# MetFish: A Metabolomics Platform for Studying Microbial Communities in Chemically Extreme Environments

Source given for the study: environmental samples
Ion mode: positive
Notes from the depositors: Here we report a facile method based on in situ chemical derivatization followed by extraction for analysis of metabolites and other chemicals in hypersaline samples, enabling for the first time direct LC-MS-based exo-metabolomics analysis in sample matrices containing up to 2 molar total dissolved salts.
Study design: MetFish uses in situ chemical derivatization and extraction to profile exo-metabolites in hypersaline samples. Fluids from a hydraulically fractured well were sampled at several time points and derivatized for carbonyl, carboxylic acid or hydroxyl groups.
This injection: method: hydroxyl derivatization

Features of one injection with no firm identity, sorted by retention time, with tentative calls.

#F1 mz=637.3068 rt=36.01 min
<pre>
[582.251, 8]
[581.245, 57] [C29H43O8P2+ (C4H8 lost)]
[526.184, 11]
[525.182, 85] [C25H35O8P2+]
[470.121, 4]
[469.119, 42] [C21H27O8P2+]
[413.057, 4]
[394.090, 4]
[393.087, 70] [C15H23O8P2+]
[338.028, 2]
[337.024, 100] [C11H15O8P2+]
[295.110, 5] [C15H20O4P+]
[239.047, 16] [C11H12O4P+]
[148.076, 8]
[147.117, 23] [C11H15+]
[83.050, 16] [C5H7O+]
[57.071, 29] [C4H9+]
</pre>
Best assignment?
[M+H]+ of C33H50O8P2; a weak lead is CC(C)(C)c1ccc(OP2(=O)OCC3(CO2)COP(=O)(Oc2ccc(C(C)(C)C)cc2C(C)(C)C)OC3)c(C(C)(C)C)c1 or something close to it. Class: Organic phosphoric acids and derivatives.
Candidates for C33H50O8P2 [M+H]+, with the chance of each: 0.43 CC(C)(C)c1ccc(OP2(=O)OCC3(CO2)COP(=O)(Oc2ccc(C(C)(C)C)cc2C(C)(C)C)OC3)c(C(C)(C)C)c1; 0.57 something else

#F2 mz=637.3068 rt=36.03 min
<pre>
[582.244, 3]
[581.243, 59]
[526.186, 9]
[525.182, 100] [C25H35O8P2+]
[469.118, 35] [C21H27O8P2+]
[413.058, 3]
[394.091, 3]
[393.088, 50] [C15H23O8P2+]
[338.027, 3]
[337.025, 81] [C11H15O8P2+]
[336.984, 3]
[239.047, 11] [C11H12O4P+]
[156.103, 2]
[148.076, 5]
[147.117, 18] [C11H15+]
[128.878, 2]
[83.050, 9] [C5H7O+]
[57.071, 22] [C4H9+]
</pre>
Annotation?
[M+H]+ of C33H50O8P2; a weak lead is CC(C)(C)c1ccc(OP2(=O)OCC3(CO2)COP(=O)(Oc2ccc(C(C)(C)C)cc2C(C)(C)C)OC3)c(C(C)(C)C)c1 or something close to it. Class: Organic phosphoric acids and derivatives.
Candidates for C33H50O8P2 [M+H]+, with the chance of each: 0.43 CC(C)(C)c1ccc(OP2(=O)OCC3(CO2)COP(=O)(Oc2ccc(C(C)(C)C)cc2C(C)(C)C)OC3)c(C(C)(C)C)c1; 0.57 something else

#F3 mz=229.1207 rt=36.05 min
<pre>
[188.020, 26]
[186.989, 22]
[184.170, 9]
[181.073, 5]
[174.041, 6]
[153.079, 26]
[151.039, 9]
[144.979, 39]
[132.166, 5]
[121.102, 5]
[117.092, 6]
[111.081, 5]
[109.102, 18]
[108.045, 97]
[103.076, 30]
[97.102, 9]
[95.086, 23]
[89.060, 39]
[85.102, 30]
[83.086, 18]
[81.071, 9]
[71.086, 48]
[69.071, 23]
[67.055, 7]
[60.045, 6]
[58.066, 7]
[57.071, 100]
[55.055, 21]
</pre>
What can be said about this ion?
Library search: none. No formula scored well. Fragments with one fitting formula: 117.092 C6H13O2+, 109.102 C8H13+, 108.045 C6H6NO+, 103.076 C5H11O2+, 97.102 C7H13+, 95.086 C7H11+, 89.060 C4H9O2+, 85.102 C6H13+, 83.086 C6H11+, 81.071 C6H9+, 71.086 C5H11+, 69.071 C5H9+, 67.055 C5H7+, 60.045 C2H6NO+, 58.066 C3H8N+, 57.071 C4H9+, 55.055 C4H7+. Often a marker: 89.060 (polyethylene glycol unit); isomers are possible.

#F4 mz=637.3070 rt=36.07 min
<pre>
[582.248, 10]
[581.244, 64] [C29H43O8P2+ (C4H8 lost)]
[526.180, 5]
[525.181, 100] [C25H35O8P2+]
[469.120, 31] [C21H27O8P2+]
[413.054, 5]
[394.094, 3]
[393.087, 60] [C15H23O8P2+]
[337.024, 85] [C11H15O8P2+]
[311.383, 3]
[295.109, 6] [C8H25O7P2+]
[239.047, 16] [C4H17O7P2+]
[238.863, 3]
[182.043, 3]
[164.938, 3]
[148.076, 12]
[147.117, 15] [C11H15+]
[91.055, 3]
[83.050, 10] [C5H7O+]
[65.082, 3]
[57.071, 23] [C4H9+]
</pre>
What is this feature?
[M+H]+ of C33H50O8P2; a weak lead is CC(C)(C)c1ccc(OP2(=O)OCC3(CO2)COP(=O)(Oc2ccc(C(C)(C)C)cc2C(C)(C)C)OC3)c(C(C)(C)C)c1 or something close to it. Class: Organic phosphoric acids and derivatives.
Candidates for C33H50O8P2 [M+H]+, with the chance of each: 0.43 CC(C)(C)c1ccc(OP2(=O)OCC3(CO2)COP(=O)(Oc2ccc(C(C)(C)C)cc2C(C)(C)C)OC3)c(C(C)(C)C)c1; 0.57 something else

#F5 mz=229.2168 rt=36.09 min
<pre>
[229.216, 15] [C14H29O2+ precursor]
[188.020, 12]
[186.989, 7]
[153.079, 12]
[144.978, 11]
[135.117, 4]
[131.107, 6] [C7H15O2+ (C7H14 lost)]
[121.102, 4] [C9H13+]
[117.092, 10] [C6H13O2+]
[109.102, 7] [C8H13+]
[108.045, 27]
[103.076, 33] [C5H11O2+]
[97.102, 11] [C7H13+]
[97.066, 4] [C6H9O+]
[95.086, 13] [C7H11+]
[89.060, 39]
[85.102, 37] [C6H13+]
[83.086, 16] [C6H11+]
[83.050, 3]
[81.071, 10] [C6H9+]
[75.045, 5] [C3H7O2+]
[71.086, 54] [C5H11+]
[69.071, 28] [C5H9+]
[67.055, 5] [C5H7+]
[58.066, 5]
[57.071, 100] [C4H9+]
[55.055, 16] [C4H7+]
[53.003, 6]
</pre>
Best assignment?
[M+H]+ of C14H28O2; a weak lead is Myristic acid, CCCCCCCCCCCCCC(=O)O or something close to it. Class: Fatty Acyls.
Candidates for C14H28O2 [M+H]+, with the chance of each: 0.15 Myristic acid, CCCCCCCCCCCCCC(=O)O; 0.85 something else

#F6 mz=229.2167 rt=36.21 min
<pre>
[229.217, 18] [C14H29O2+ precursor]
[223.251, 3]
[188.021, 12]
[186.989, 6]
[158.074, 4]
[153.078, 4]
[145.123, 3]
[144.978, 19]
[117.092, 14] [C6H13O2+]
[111.082, 3]
[109.102, 4] [C8H13+]
[108.045, 29]
[103.076, 32] [C5H11O2+]
[97.102, 5] [C7H13+]
[97.065, 4]
[95.086, 7] [C7H11+]
[89.060, 48]
[85.102, 37] [C6H13+]
[83.086, 14] [C6H11+]
[83.050, 4]
[81.071, 16] [C6H9+]
[75.045, 4] [C3H7O2+]
[71.086, 62] [C5H11+]
[69.071, 30] [C5H9+]
[57.923, 3]
[57.071, 100] [C4H9+]
[55.055, 20] [C4H7+]
[53.003, 5]
</pre>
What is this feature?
[M+H]+ of C14H28O2; a weak lead is Myristic acid, CCCCCCCCCCCCCC(=O)O or something close to it. Class: Fatty Acyls.
Candidates for C14H28O2 [M+H]+, with the chance of each: 0.15 Myristic acid, CCCCCCCCCCCCCC(=O)O; 0.85 something else

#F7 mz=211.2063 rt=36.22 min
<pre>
[203.076, 2]
[168.077, 16]
[165.043, 7]
[150.065, 2]
[150.054, 2]
[149.060, 33]
[135.117, 4]
[133.086, 2]
[123.118, 8] [C9H15+ (C5H12O lost)]
[109.102, 16] [C8H13+]
[105.034, 17]
[97.102, 8] [C7H13+]
[96.090, 2]
[95.086, 50] [C7H11+]
[93.058, 2]
[85.102, 38] [C6H13+]
[85.066, 2]
[83.086, 11] [C6H11+]
[81.071, 28] [C6H9+]
[71.086, 68] [C5H11+]
[69.071, 26] [C5H9+]
[67.055, 20] [C5H7+]
[59.050, 2]
[57.071, 100] [C4H9+]
[55.055, 4]
[53.003, 2]
</pre>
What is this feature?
[M+H-H2O]+ of C14H28O2; a weak lead is Myristic acid, CCCCCCCCCCCCCC(=O)O or something close to it. Class: Fatty Acyls.
Candidates for C14H28O2 [M+H-H2O]+, with the chance of each: 0.33 Myristic acid, CCCCCCCCCCCCCC(=O)O; 0.08 2-hydroxytetradecan-5-one, CCCCCCCCCC(=O)CCC(C)O; 0.05 1-hydroxytetradecan-4-one, CCCCCCCCCCC(=O)CCCO; 0.54 something else

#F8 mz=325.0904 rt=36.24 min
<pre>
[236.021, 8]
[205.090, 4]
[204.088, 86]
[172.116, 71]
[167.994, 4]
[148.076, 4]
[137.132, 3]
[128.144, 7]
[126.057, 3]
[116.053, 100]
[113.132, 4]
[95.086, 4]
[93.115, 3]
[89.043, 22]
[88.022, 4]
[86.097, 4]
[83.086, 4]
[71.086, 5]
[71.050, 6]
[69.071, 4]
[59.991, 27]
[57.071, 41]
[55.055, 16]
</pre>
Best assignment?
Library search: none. No formula scored well. Fragments with one fitting formula: 71.086 C5H11+, 71.050 C4H7O+, 57.071 C4H9+, 55.055 C4H7+.

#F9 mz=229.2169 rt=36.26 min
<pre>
[229.216, 18] [C14H29O2+ precursor]
[188.020, 7]
[186.989, 29]
[144.978, 51]
[135.117, 7]
[131.107, 6] [C7H15O2+ (C7H14 lost)]
[121.102, 5] [C9H13+]
[117.092, 12] [C6H13O2+]
[109.102, 5] [C8H13+]
[108.045, 32]
[107.086, 5] [C8H11+]
[103.076, 32] [C5H11O2+]
[101.060, 5] [C5H9O2+]
[97.102, 10] [C7H13+]
[97.065, 5] [C6H9O+]
[95.086, 14] [C7H11+]
[89.060, 50]
[85.102, 38] [C6H13+]
[83.086, 17] [C6H11+]
[83.050, 9] [C5H7O+]
[81.071, 10] [C6H9+]
[75.045, 3]
[71.086, 59] [C5H11+]
[69.071, 29] [C5H9+]
[67.055, 6] [C5H7+]
[57.071, 100] [C4H9+]
[55.055, 15] [C4H7+]
[53.003, 6]
</pre>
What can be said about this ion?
[M+H]+ of C14H28O2; a weak lead is Myristic acid, CCCCCCCCCCCCCC(=O)O or something close to it. Class: Fatty Acyls.
Candidates for C14H28O2 [M+H]+, with the chance of each: 0.15 Myristic acid, CCCCCCCCCCCCCC(=O)O; 0.85 something else

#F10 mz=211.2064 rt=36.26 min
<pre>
[203.077, 3]
[195.124, 2]
[175.149, 2]
[169.081, 3]
[168.077, 16]
[165.043, 7]
[152.071, 7]
[150.055, 3]
[149.060, 25]
[137.133, 3]
[123.117, 7] [C9H15+ (C5H12O lost)]
[109.102, 18] [C8H13+]
[105.034, 18]
[97.102, 7] [C7H13+]
[95.086, 50] [C7H11+]
[93.058, 22]
[89.061, 2]
[85.102, 32] [C6H13+]
[83.086, 10] [C6H11+]
[81.071, 28] [C6H9+]
[71.086, 66] [C5H11+]
[71.050, 2]
[69.071, 24] [C5H9+]
[67.055, 21] [C5H7+]
[59.050, 2]
[57.071, 100] [C4H9+]
[55.055, 6] [C4H7+]
[53.003, 3]
</pre>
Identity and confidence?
[M+H-H2O]+ of C14H28O2; a weak lead is Myristic acid, CCCCCCCCCCCCCC(=O)O or something close to it. Class: Fatty Acyls.
Candidates for C14H28O2 [M+H-H2O]+, with the chance of each: 0.33 Myristic acid, CCCCCCCCCCCCCC(=O)O; 0.08 2-hydroxytetradecan-5-one, CCCCCCCCCC(=O)CCC(C)O; 0.05 1-hydroxytetradecan-4-one, CCCCCCCCCCC(=O)CCCO; 0.54 something else

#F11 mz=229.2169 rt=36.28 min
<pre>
[229.217, 16] [C14H29O2+ precursor]
[186.989, 36]
[159.138, 3]
[153.079, 3]
[151.039, 3]
[144.978, 67]
[135.117, 4]
[131.107, 3]
[117.091, 13] [C6H13O2+]
[109.102, 9] [C8H13+]
[108.045, 38]
[103.076, 42] [C5H11O2+]
[101.060, 3]
[97.102, 10] [C7H13+]
[95.086, 13] [C7H11+]
[89.060, 48]
[87.045, 7] [C4H7O2+]
[85.102, 33] [C6H13+]
[83.086, 19] [C6H11+]
[83.050, 7] [C5H7O+]
[81.071, 8] [C6H9+]
[75.045, 6] [C3H7O2+]
[71.086, 60] [C5H11+]
[69.071, 25] [C5H9+]
[67.055, 7] [C5H7+]
[57.071, 100] [C4H9+]
[55.055, 17] [C4H7+]
[53.003, 9]
</pre>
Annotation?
[M+H]+ of C14H28O2; a weak lead is Myristic acid, CCCCCCCCCCCCCC(=O)O or something close to it. Class: Fatty Acyls.
Candidates for C14H28O2 [M+H]+, with the chance of each: 0.15 Myristic acid, CCCCCCCCCCCCCC(=O)O; 0.85 something else

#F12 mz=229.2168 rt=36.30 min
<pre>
[229.217, 6] [C14H29O2+ precursor]
[188.020, 7]
[187.991, 3]
[186.989, 41]
[145.982, 3]
[144.978, 100]
[135.116, 3]
[117.091, 5] [C6H13O2+]
[111.081, 2]
[109.102, 6] [C8H13+]
[108.045, 17]
[103.076, 29] [C5H11O2+]
[102.968, 3]
[101.060, 3]
[97.102, 7] [C7H13+]
[97.066, 3]
[95.086, 11] [C7H11+]
[89.060, 33]
[85.102, 23] [C6H13+]
[83.086, 14] [C6H11+]
[83.050, 3]
[81.071, 9] [C6H9+]
[71.086, 44] [C5H11+]
[69.071, 23] [C5H9+]
[67.055, 2]
[57.071, 85] [C4H9+]
[55.055, 12] [C4H7+]
[53.003, 3]
</pre>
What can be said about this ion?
Likely formula C14H28O2 ([M+H]+, ion C14H29O2+). Class: Fatty Acyls.
Candidates for C14H28O2 [M+H]+, with the chance of each: 0.29 Myristic acid, CCCCCCCCCCCCCC(=O)O; 0.05 7,11-dimethyldodecanoic acid, CC(C)CCCC(C)CCCCCC(=O)O; 0.66 something else

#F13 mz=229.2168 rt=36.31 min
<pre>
[229.215, 9] [C14H29O2+ precursor]
[188.020, 5]
[187.992, 2]
[186.989, 53]
[145.981, 4]
[144.978, 100]
[131.107, 4]
[121.102, 3]
[117.091, 9] [C6H13O2+]
[109.102, 7] [C8H13+]
[108.045, 17]
[103.076, 28] [C5H11O2+]
[102.968, 6]
[101.060, 4] [C5H9O2+]
[97.102, 7] [C7H13+]
[95.086, 9] [C7H11+]
[89.060, 40]
[85.102, 27] [C6H13+]
[83.086, 14] [C6H11+]
[83.050, 3]
[81.071, 8] [C6H9+]
[71.086, 45] [C5H11+]
[69.071, 21] [C5H9+]
[67.055, 5] [C5H7+]
[59.050, 2]
[57.071, 82] [C4H9+]
[55.055, 15] [C4H7+]
[53.003, 6]
</pre>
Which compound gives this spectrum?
Likely formula C14H28O2 ([M+H]+, ion C14H29O2+). Class: Fatty Acyls.
Candidates for C14H28O2 [M+H]+, with the chance of each: 0.29 Myristic acid, CCCCCCCCCCCCCC(=O)O; 0.05 7,11-dimethyldodecanoic acid, CC(C)CCCC(C)CCCCCC(=O)O; 0.66 something else

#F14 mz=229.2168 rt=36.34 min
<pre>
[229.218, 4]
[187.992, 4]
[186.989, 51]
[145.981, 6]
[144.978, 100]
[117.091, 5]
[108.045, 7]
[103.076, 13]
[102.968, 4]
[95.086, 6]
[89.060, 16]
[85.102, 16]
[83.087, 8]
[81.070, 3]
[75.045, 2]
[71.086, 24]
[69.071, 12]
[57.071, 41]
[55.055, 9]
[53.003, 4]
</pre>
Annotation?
Likely formula C14H28O2 ([M+H]+, ion C14H29O2+).

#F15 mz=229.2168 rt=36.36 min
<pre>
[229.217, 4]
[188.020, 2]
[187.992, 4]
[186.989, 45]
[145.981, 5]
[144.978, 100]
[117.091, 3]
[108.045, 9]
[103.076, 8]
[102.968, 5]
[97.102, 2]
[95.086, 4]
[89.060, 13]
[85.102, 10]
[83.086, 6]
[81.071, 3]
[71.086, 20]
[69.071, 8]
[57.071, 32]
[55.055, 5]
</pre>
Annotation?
Likely formula C14H28O2 ([M+H]+, ion C14H29O2+). Much of the strong signal is not assigned to this ion.

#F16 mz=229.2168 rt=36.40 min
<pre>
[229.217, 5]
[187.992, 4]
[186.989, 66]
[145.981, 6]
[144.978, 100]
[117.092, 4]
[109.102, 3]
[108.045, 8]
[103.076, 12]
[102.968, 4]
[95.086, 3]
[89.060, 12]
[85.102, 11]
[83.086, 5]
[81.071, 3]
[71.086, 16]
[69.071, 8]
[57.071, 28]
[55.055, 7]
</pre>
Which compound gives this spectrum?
Likely formula C14H28O2 ([M+H]+, ion C14H29O2+). Much of the strong signal is not assigned to this ion.

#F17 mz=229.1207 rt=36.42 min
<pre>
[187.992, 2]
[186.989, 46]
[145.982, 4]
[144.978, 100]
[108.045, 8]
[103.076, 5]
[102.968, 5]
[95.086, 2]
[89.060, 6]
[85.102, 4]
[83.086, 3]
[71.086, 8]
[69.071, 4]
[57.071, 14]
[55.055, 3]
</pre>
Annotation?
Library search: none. No formula scored well. Fragments with one fitting formula: 108.045 C6H6NO+, 89.060 C4H9O2+, 71.086 C5H11+, 57.071 C4H9+.

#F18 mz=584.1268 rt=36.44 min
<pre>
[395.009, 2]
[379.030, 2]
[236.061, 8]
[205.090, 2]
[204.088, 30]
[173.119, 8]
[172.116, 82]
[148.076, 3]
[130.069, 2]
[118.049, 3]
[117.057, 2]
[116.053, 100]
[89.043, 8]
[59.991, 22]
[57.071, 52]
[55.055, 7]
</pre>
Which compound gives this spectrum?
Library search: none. No formula scored well. Fragments with one fitting formula: 57.071 C4H9+, 55.055 C4H7+.

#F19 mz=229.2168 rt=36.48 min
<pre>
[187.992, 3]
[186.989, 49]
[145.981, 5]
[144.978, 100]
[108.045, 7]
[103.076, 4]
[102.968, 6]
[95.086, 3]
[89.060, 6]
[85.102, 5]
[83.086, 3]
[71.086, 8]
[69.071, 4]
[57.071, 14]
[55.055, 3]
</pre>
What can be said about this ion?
Likely formula C14H28O2 ([M+H]+, ion C14H29O2+). Much of the strong signal is not assigned to this ion.
